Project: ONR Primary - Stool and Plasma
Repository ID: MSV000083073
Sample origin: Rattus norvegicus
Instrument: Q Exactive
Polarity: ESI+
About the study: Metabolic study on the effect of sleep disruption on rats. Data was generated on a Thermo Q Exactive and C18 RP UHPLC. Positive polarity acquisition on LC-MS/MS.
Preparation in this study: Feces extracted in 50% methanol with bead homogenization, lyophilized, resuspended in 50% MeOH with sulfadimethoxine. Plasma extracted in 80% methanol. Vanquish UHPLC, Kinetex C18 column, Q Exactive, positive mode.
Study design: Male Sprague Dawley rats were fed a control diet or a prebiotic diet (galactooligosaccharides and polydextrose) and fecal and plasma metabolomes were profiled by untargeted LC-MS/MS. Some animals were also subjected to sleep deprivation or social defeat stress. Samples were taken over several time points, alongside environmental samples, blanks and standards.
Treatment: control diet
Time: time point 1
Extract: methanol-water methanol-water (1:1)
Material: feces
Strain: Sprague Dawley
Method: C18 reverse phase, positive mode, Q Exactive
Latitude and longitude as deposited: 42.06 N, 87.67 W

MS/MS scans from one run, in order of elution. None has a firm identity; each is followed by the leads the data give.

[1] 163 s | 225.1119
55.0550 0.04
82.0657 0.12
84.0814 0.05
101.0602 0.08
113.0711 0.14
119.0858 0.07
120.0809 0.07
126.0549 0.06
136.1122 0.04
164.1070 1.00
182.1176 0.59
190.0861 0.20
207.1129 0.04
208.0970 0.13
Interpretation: Ion formula C12H17O4+; adduct and structure open. This ion alone may not settle the call. Some main peaks are unassigned, so the spectrum may be mixed.

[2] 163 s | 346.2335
70.0659 0.11 (C4H8N+)
72.0816 0.11 (C4H10N+)
74.0607 0.09 (C3H8NO+)
84.0450 0.05 (C4H6NO+)
84.0814 0.21 (C5H10N+)
86.0970 0.42 (C5H12N+)
101.0714 0.17 (C4H9N2O+)
110.0713 0.06 (C5H8N3+)
120.0810 0.07 (C8H10N+)
129.1026 0.06 (C6H13N2O+)
142.1230 0.05 (C8H16NO+)
143.1178 0.05 (C7H15N2O+)
187.1440 1.00 (C9H19N2O2+)
215.1389 0.24 (C10H19N2O3+)
Interpretation: Tentatively Thr-Leu-Ile, CCC(C)C(NC(=O)C(CC(C)C)NC(=O)C(N)C(C)O)C(=O)O or a related isomer (C16H31N3O5, [M+H]+). Estimated probability 0.52.
Ranked candidates for C16H31N3O5 [M+H]+: 0.18 Thr-Ile-Ile, CCC(C)C(NC(=O)C(NC(=O)C(N)C(C)O)C(C)CC)C(=O)O | 0.05 Thr-Leu-Ile, CCC(C)C(NC(=O)C(CC(C)C)NC(=O)C(N)C(C)O)C(=O)O | 0.04 Thr-Ile-Leu, CCC(C)C(NC(=O)C(N)C(C)O)C(=O)NC(CC(C)C)C(=O)O | 0.73 none of these

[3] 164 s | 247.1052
70.0658 0.29 (C4H8N+)
72.0814 0.25 (C4H10N+)
84.0813 0.27 (C5H10N+)
86.0969 0.23 (C5H12N+)
103.0547 0.11 (C8H7+)
112.1123 0.10 (C7H14N+)
120.0807 0.41 (C8H10N+)
124.0869 0.09
146.0366 0.11 (C9H6O2+•)
184.0762 0.12
202.0860 0.88
230.0796 0.15 (C11H13NNaO3+)
230.1279 0.42
247.1056 1.00 (C11H16N2NaO3+ precursor)
Interpretation: Likely formula C11H16N2O3 ([M+Na]+, ion C11H16N2NaO3+). This ion alone may not settle the call. Estimated probability 0.80.

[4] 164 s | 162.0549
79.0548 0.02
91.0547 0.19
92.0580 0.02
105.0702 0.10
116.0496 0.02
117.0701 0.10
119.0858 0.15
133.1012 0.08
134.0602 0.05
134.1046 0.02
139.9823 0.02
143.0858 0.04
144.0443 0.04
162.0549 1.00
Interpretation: Likely formula C9H7NO2 ([M+H]+, ion C9H8NO2+).

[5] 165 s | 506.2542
59.0737 0.09
60.0815 0.19 (C3H10N+)
70.0659 0.12 (C4H8N+)
84.0813 0.10 (C5H10N+)
85.0290 0.30 (C4H5O2+)
86.0969 0.10 (C5H12N+)
100.0219 0.54 (C4H6NS+)
130.0864 0.12 (C6H12NO2+)
144.1018 1.00 (C7H14NO2+)
162.1123 0.07 (C7H16NO3+)
203.0484 0.85
204.1229 0.52 (C9H18NO4+)
217.0643 0.08 (C16H9O+)
506.2529 0.64 (C25H41NNaO6S+ precursor)
Interpretation: Best ion formula, uncertain: C25H41NNaO6S+. This spectrum alone may not be enough to confirm it. Estimated probability 0.62.

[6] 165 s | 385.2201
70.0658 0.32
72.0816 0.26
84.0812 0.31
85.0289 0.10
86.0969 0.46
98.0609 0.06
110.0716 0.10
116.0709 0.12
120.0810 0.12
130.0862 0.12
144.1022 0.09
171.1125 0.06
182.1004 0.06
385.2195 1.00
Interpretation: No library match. No confident formula. Low-mass fragments fit 144.1022 C7H14NO2+, 130.0862 C6H12NO2+, 120.0810 C8H10N+, 116.0709 C5H10NO2+, 110.0716 C5H8N3+, 86.0969 C5H12N+, 85.0289 C4H5O2+, 84.0812 C5H10N+, 70.0658 C4H8N+. Possible markers: 120.0810 (phenylalanine immonium), 110.0716 (histidine immonium), 86.0969 (leucine or isoleucine immonium).

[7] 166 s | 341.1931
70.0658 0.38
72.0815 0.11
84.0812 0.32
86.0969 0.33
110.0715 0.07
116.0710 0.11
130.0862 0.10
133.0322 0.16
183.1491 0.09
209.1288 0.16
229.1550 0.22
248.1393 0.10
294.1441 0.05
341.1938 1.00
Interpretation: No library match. Formula candidates: C14H25N6O4+ (score 0.15, explains 88%). Low-mass fragments fit 130.0862 C6H12NO2+, 116.0710 C5H10NO2+, 110.0715 C5H8N3+, 86.0969 C5H12N+, 84.0812 C5H10N+, 72.0815 C4H10N+, 70.0658 C4H8N+. Possible markers: 110.0715 (histidine immonium), 86.0969 (leucine or isoleucine immonium), 84.0812 (lysine or pipecolate immonium).

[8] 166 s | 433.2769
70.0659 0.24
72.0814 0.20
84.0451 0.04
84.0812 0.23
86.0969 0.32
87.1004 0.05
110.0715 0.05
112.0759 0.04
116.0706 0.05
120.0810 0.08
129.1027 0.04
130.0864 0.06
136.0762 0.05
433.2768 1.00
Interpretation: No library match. No confident formula. Low-mass fragments fit 136.0762 C8H10NO+, 130.0864 C6H12NO2+, 129.1027 C6H13N2O+, 120.0810 C8H10N+, 116.0706 C5H10NO2+, 112.0759 C6H10NO+, 110.0715 C5H8N3+, 86.0969 C5H12N+, 84.0812 C5H10N+, 84.0451 C4H6NO+, 72.0814 C4H10N+. Possible markers: 136.0762 (tyrosine immonium), 120.0810 (phenylalanine immonium), 110.0715 (histidine immonium).

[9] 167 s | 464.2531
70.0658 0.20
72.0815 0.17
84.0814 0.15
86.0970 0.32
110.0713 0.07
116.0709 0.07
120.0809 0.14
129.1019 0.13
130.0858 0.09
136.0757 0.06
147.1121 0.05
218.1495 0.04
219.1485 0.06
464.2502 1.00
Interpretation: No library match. Formula candidates: C19H38N5O6S+ (score 0.12, explains 88%). Low-mass fragments fit 136.0757 C8H10NO+, 120.0809 C8H10N+, 116.0709 C5H10NO2+, 110.0713 C5H8N3+, 86.0970 C5H12N+, 84.0814 C5H10N+, 72.0815 C4H10N+, 70.0658 C4H8N+. Possible markers: 136.0757 (tyrosine immonium), 120.0809 (phenylalanine immonium), 110.0713 (histidine immonium).

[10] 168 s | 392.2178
70.0658 0.15 (C4H8N+)
72.0815 0.07 (C4H10N+)
84.0814 0.14 (C5H10N+)
86.0970 0.25 (C5H12N+)
88.0762 0.32 (C4H10NO+)
98.0969 0.48 (C6H12N+)
120.0809 0.12 (C8H10N+)
142.1227 0.05 (C8H16NO+)
155.1176 0.08 (C8H15N2O+)
166.0860 0.08 (C9H12NO2+)
171.1491 0.19 (C9H19N2O+)
199.1440 1.00 (C10H19N2O2+)
200.1474 0.06
227.1390 0.16 (C11H19N2O3+)
Interpretation: Best ion formula, uncertain: C20H30N3O5+. Estimated probability 0.62.

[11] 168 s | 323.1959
55.0550 0.07 (C4H7+)
70.0658 0.05 (C4H8N+)
83.0497 0.03 (C5H7O+)
84.0812 0.08 (C5H10N+)
86.0968 0.06 (C5H12N+)
101.0601 0.07 (C5H9O2+)
123.0916 0.02 (C7H11N2+)
161.1073 0.02 (C10H13N2+)
204.1376 0.05 (C13H18NO+)
205.1322 0.02
222.1488 0.04 (C13H20NO2+)
223.1437 0.25 (C12H19N2O2+)
224.1475 0.02
323.1962 1.00 (C17H27N2O4+ precursor)
Interpretation: Best ion formula, uncertain: C17H27N2O4+. This ion alone may not settle the call. Estimated probability 0.66.

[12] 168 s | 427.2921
70.0658 1.00 (C4H8N+)
72.0812 0.44 (C4H10N+)
74.0607 0.11 (C3H8NO+)
84.0451 0.12 (C4H6NO+)
84.0814 0.62 (C5H10N+)
86.0970 0.68 (C5H12N+)
110.0714 0.20 (C5H8N3+)
116.0708 0.23 (C5H10NO2+)
120.0813 0.15 (C8H10N+)
129.1024 0.14 (C6H13N2O+)
130.0862 0.11 (C6H12NO2+)
136.0759 0.09 (C8H10NO+)
185.1647 0.10 (C10H21N2O+)
215.1390 0.65 (C10H19N2O3+)
Interpretation: Likely formula C21H38N4O5 ([M+H]+, ion C21H39N4O5+). Estimated probability 0.70.

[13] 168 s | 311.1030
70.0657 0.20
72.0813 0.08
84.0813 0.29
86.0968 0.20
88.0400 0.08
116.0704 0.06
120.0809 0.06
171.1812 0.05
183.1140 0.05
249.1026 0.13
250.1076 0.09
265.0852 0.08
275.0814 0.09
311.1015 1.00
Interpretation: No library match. Formula candidates: C17H15N2O4+ (score 0.20, explains 71%). Low-mass fragments fit 120.0809 C8H10N+, 116.0704 C5H10NO2+, 88.0400 C3H6NO2+, 86.0968 C5H12N+, 84.0813 C5H10N+, 72.0813 C4H10N+, 70.0657 C4H8N+. Possible markers: 120.0809 (phenylalanine immonium), 86.0968 (leucine or isoleucine immonium), 84.0813 (lysine or pipecolate immonium).

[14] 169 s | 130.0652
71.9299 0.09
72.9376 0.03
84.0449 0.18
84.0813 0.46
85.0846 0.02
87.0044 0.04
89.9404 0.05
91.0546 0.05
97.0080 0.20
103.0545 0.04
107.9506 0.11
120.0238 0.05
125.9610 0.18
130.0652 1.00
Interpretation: Best ion formula, uncertain: C9H8N+. A better scan would help confirm this.

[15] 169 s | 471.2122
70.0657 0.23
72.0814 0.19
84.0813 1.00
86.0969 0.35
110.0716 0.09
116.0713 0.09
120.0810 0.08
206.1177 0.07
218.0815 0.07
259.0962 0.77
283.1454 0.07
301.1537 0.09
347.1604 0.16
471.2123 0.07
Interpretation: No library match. No confident formula. Low-mass fragments fit 120.0810 C8H10N+, 116.0713 C5H10NO2+, 110.0716 C5H8N3+, 86.0969 C5H12N+, 84.0813 C5H10N+, 72.0814 C4H10N+, 70.0657 C4H8N+. Possible markers: 86.0969 (leucine or isoleucine immonium), 84.0813 (lysine or pipecolate immonium), 70.0657 (proline immonium).

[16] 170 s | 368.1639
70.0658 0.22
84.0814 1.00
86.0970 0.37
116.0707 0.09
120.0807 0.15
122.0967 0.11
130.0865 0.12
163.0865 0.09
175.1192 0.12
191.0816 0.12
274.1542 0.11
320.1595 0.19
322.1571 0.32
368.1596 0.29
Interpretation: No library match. No confident formula. Low-mass fragments fit 130.0865 C6H12NO2+, 122.0967 C8H12N+, 120.0807 C8H10N+, 116.0707 C5H10NO2+, 86.0970 C5H12N+, 84.0814 C5H10N+, 70.0658 C4H8N+. Possible markers: 120.0807 (phenylalanine immonium), 86.0970 (leucine or isoleucine immonium), 84.0814 (lysine or pipecolate immonium).

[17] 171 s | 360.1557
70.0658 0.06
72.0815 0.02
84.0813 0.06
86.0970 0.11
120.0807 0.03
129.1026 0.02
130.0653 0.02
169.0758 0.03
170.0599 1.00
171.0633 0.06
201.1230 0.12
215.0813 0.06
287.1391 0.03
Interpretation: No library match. Formula candidates: C18H22N3O5+ (score 0.16, explains 85%). Low-mass fragments fit 86.0970 C5H12N+, 84.0813 C5H10N+, 70.0658 C4H8N+.

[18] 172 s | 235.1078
147.0916 0.14 (C9H11N2+)
161.1071 0.05 (C10H13N2+)
173.0711 0.03
189.1022 0.15 (C11H13N2O+)
191.0814 0.60 (C10H11N2O2+)
192.0847 0.03
217.0971 0.81 (C12H13N2O2+)
218.1002 0.04
235.1074 1.00 (C12H15N2O3+ precursor)
Interpretation: Tentatively 4-(2-hydroxyethyl)-6,7-dimethyl-1H-quinoxaline-2,3-dione, Cc1cc2[nH]c(=O)c(=O)n(CCO)c2cc1C (C12H14N2O3, [M+H]+). Estimated probability 0.56.
Ranked candidates for C12H14N2O3 [M+H]+: 0.56 4-(2-hydroxyethyl)-6,7-dimethyl-1H-quinoxaline-2,3-dione, Cc1cc2[nH]c(=O)c(=O)n(CCO)c2cc1C | 0.44 none of these

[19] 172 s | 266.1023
55.0550 0.07 (C4H7+)
83.0498 0.03 (C5H7O+)
84.0814 0.06 (C5H10N+)
101.0602 0.09 (C5H9O2+)
110.0602 0.07 (C6H8NO+)
120.0809 0.03 (C8H10N+)
138.0550 0.06 (C7H8NO2+)
152.0700 0.04 (C8H10NO2+)
166.0504 0.13 (C8H8NO3+)
192.1012 0.04 (C11H14NO2+)
202.0854 0.03
210.1115 0.09
238.1068 0.26
266.1020 1.00 (C13H16NO5+ precursor)
Interpretation: Ion formula C13H16NO5+; adduct and structure open. Estimated probability 0.92.

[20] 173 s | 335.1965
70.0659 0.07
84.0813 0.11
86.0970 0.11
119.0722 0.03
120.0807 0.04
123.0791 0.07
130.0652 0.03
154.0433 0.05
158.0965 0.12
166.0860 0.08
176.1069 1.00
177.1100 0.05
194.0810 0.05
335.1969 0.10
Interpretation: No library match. Formula candidates: C18H27N2O4+ (score 0.59, explains 64%). Top candidate: [M+H]+ of C18H26N2O4. Under C18H27N2O4+: peaks explained: 194.0810 C10H12NO3+, 176.1069 C11H14NO+, 166.0860 C9H12NO2+, 158.0965 C11H12N+, 86.0970 C5H12N+, 84.0813 C5H10N+, 70.0659 C4H8N+.

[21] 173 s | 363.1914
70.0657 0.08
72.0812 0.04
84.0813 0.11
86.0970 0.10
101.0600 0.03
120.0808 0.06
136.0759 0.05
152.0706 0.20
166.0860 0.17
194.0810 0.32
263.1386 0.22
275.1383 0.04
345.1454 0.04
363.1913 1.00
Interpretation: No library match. Formula candidates: C19H27N2O5+ (score 0.56, explains 89%). Top candidate: [M+H]+ of C19H26N2O5. Under C19H27N2O5+: main product ions: 263.1386 C14H19N2O3+, 194.0810 C10H12NO3+, 166.0860 C9H12NO2+, 152.0706 C8H10NO2+, 136.0759 C8H10NO+, 120.0808 C8H10N+, 101.0600 C5H9O2+, 86.0970 C5H12N+, 84.0813 C5H10N+, 72.0812 C4H10N+, 70.0657 C4H8N+.

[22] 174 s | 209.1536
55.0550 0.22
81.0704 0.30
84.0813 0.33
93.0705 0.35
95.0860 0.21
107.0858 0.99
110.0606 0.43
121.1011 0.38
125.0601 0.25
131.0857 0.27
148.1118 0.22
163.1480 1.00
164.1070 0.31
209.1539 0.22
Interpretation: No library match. No confident formula. Neutral losses: CH2O2 to 163.1480. Low-mass fragments fit 164.1070 C10H14NO+, 163.1480 C12H19+, 148.1118 C10H14N+, 125.0601 C7H9O2+, 121.1011 C9H13+, 107.0858 C8H11+, 95.0860 C7H11+, 93.0705 C7H9+, 81.0704 C6H9+.

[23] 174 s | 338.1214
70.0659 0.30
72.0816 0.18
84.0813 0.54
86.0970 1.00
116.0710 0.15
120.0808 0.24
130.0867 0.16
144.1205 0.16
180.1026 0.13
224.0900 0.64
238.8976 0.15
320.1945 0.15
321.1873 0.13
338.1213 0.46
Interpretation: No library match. No confident formula. Low-mass fragments fit 130.0867 C6H12NO2+, 120.0808 C8H10N+, 116.0710 C5H10NO2+, 86.0970 C5H12N+, 84.0813 C5H10N+. Possible markers: 120.0808 (phenylalanine immonium), 86.0970 (leucine or isoleucine immonium), 84.0813 (lysine or pipecolate immonium).

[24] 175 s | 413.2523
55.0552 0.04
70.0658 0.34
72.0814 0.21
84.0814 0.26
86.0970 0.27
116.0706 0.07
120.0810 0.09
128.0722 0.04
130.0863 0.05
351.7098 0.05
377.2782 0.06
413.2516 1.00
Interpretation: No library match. No confident formula. Low-mass fragments fit 130.0863 C6H12NO2+, 120.0810 C8H10N+, 116.0706 C5H10NO2+, 86.0970 C5H12N+, 84.0814 C5H10N+, 72.0814 C4H10N+, 70.0658 C4H8N+. Possible markers: 120.0810 (phenylalanine immonium), 86.0970 (leucine or isoleucine immonium), 84.0814 (lysine or pipecolate immonium).

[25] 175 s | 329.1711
84.0812 0.10 (C5H10N+)
86.0970 0.27 (C5H12N+)
124.0758 0.06 (C7H10NO+)
126.0552 0.09 (C6H8NO2+)
140.0707 0.07 (C7H10NO2+)
142.0865 0.06 (C7H12NO2+)
152.0706 0.89 (C8H10NO2+)
154.0863 0.06 (C8H12NO2+)
170.0812 1.00 (C8H12NO3+)
180.0654 0.10 (C9H10NO3+)
197.0921 0.11 (C9H13N2O3+)
265.1550 0.12 (C14H21N2O3+)
283.1659 0.11 (C14H23N2O4+)
311.1602 0.07 (C15H23N2O5+)
Interpretation: Likely formula C15H24N2O6 ([M+H]+, ion C15H25N2O6+). Estimated probability 0.88.

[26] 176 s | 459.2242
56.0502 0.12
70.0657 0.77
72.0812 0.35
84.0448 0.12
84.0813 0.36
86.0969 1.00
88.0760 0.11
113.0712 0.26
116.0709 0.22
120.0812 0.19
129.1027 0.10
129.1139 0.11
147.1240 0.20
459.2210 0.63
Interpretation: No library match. No confident formula. Low-mass fragments fit 147.1240 C5H15N4O+, 129.1139 C5H13N4+, 129.1027 C6H13N2O+, 120.0812 C8H10N+, 116.0709 C5H10NO2+, 113.0712 C5H9N2O+, 88.0760 C4H10NO+, 86.0969 C5H12N+, 84.0813 C5H10N+, 84.0448 C4H6NO+, 72.0812 C4H10N+, 70.0657 C4H8N+. Possible markers: 120.0812 (phenylalanine immonium), 86.0969 (leucine or isoleucine immonium), 84.0813 (lysine or pipecolate immonium).

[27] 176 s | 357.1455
70.0657 0.10 (C4H8N+)
72.0814 0.09 (C4H10N+)
84.0814 0.12 (C5H10N+)
86.0969 0.17 (C5H12N+)
116.0709 0.07 (C5H10NO2+)
120.0810 0.04 (C8H10N+)
129.1022 0.07 (C6H13N2O+)
134.0967 0.12 (C9H12N+)
180.1017 0.10 (C10H14NO2+)
194.1177 0.03 (C11H16NO2+)
227.0833 0.11
339.1336 0.03 (C19H19N2O4+)
339.1919 0.03
357.1454 1.00 (C19H21N2O5+ precursor)
Interpretation: Best ion formula, uncertain: C19H21N2O5+. Estimated probability 0.73.

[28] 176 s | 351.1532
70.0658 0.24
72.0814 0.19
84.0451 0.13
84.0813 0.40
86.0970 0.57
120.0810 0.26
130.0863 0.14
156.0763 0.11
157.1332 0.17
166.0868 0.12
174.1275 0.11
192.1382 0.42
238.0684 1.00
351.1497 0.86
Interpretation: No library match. No confident formula. Low-mass fragments fit 174.1275 C12H16N+, 166.0868 C9H12NO2+, 130.0863 C6H12NO2+, 120.0810 C8H10N+, 86.0970 C5H12N+, 84.0813 C5H10N+, 84.0451 C4H6NO+, 72.0814 C4H10N+, 70.0658 C4H8N+. Possible markers: 120.0810 (phenylalanine immonium), 86.0970 (leucine or isoleucine immonium), 84.0813 (lysine or pipecolate immonium).

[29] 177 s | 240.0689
83.0133 0.13 (C4H3O2+)
94.0656 0.06 (C6H8N+)
103.0216 0.04 (C4H7OS+)
110.0603 0.06 (C6H8NO+)
120.0810 0.40 (C8H10N+)
131.0162 0.29 (C5H7O2S+)
134.0964 0.04 (C9H12N+)
164.0705 1.00 (C9H10NO2+)
165.0742 0.04
166.0683 0.08 (C9H12NS+)
178.0861 0.06 (C10H12NO2+)
192.0653 0.13 (C10H10NO3+)
212.0738 0.28 (C10H14NO2S+)
240.0687 0.26 (C11H14NO3S+ precursor)
Interpretation: Best ion formula, uncertain: C11H14NO3S+. Estimated probability 0.58.
Ranked candidates for C11H13NO3S [M+H]+: 0.10 CSCCC1C(=O)OCc2ccc(C=O)n21 | 0.90 none of these
